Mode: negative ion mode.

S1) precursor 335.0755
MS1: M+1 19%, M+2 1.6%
161.0226 999 C9H5O3- (C7H10O5 lost)
335.0755 695 precursor
135.0433 199
179.0332 133 C9H7O4- (C7H8O4 lost)
173.0438 101 C7H9O5- (C9H6O3 lost)
93.0329 45
133.0276 39
137.0224 27
Result: Tentative composition C16H15O8-. This ion alone may not settle the call. RT = 23 s Collision energy 30.

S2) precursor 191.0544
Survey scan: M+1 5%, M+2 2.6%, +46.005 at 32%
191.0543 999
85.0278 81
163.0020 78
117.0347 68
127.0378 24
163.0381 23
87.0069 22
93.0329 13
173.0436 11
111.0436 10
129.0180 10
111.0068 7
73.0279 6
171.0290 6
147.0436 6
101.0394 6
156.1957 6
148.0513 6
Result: Ion formula C7H11O6-; adduct and structure open. A better scan would help confirm this. RT = 25 s Collision energy 30.

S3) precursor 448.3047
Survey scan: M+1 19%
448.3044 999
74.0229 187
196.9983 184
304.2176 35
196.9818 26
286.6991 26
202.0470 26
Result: Tentative composition C26H42NO5-. Possibly formed in the source. RT = 25 s Collision energy 30.

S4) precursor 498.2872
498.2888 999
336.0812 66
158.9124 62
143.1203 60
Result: Tentative composition C26H44NO6S-. RT = 25 s Collision energy 30.

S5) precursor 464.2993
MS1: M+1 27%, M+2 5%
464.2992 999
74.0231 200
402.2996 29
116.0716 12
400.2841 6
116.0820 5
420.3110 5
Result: Ion formula C26H42NO6-; adduct and structure open. RT = 26 s Collision energy 30.

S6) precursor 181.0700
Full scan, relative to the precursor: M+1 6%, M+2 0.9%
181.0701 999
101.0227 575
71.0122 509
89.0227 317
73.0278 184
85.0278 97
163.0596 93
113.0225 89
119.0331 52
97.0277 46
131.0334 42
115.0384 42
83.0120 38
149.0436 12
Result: Tentative composition C6H13O6-. Possibly formed in the source. Much of the strong signal is not assigned to this ion. RT = 26 s Collision energy 30.

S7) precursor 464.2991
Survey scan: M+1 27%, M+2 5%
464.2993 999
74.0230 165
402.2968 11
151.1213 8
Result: Tentative composition C26H42NO6-. RT = 28 s Collision energy 30.

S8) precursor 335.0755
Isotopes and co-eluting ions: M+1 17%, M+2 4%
161.0227 999 C9H5O3- (C7H10O5 lost)
335.0757 573 precursor
135.0434 188
179.0333 97 C9H7O4- (C7H8O4 lost)
173.0437 89 C7H9O5- (C9H6O3 lost)
133.0275 39
93.0328 35
137.0228 31
Result: Tentative composition C16H15O8-. This ion alone may not settle the call. RT = 28 s Collision energy 30.

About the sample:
MS platform: Thermo Q Exactive Plus Orbitrap
Method: CSH, negative mode
Run type: pooled QC
This injection: material: Jejunum
Project: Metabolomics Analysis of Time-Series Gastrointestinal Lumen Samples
